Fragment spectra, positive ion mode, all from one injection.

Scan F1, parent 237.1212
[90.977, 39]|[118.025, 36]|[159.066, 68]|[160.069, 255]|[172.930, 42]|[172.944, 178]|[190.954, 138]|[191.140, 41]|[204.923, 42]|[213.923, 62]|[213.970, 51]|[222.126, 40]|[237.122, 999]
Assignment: The ion is C10H18N2NaO3+. This ion alone may not settle the call. RT = 138 s

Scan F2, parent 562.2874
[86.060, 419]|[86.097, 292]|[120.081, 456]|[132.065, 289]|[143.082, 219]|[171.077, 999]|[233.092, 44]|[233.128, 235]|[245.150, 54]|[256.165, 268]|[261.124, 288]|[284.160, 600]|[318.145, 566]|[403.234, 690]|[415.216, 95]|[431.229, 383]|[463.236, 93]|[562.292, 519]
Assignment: Low-mass fragments fit 171.077 C7H11N2O3+, 143.082 C6H11N2O2+, 132.065 C5H10NO3+, 120.081 C8H10N+, 86.097 C5H12N+, 86.060 C4H8NO+. Candidate ion formulas, none certain: C27H40N5O8+ (score 0.24, explains 95%). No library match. RT = 147 s

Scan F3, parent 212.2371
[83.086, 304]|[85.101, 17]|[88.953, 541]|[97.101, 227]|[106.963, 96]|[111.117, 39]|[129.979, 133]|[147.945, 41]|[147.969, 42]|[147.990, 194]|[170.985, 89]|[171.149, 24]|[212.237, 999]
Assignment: The ion is C14H30N+. RT = 290 s

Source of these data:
Species: Pseudomonas sp. 1606 and Bacillus
Instrument: Q Exactive
Preparation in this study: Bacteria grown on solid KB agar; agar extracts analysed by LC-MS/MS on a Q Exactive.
Time: 48 h
Study: Pseud Bac interaction
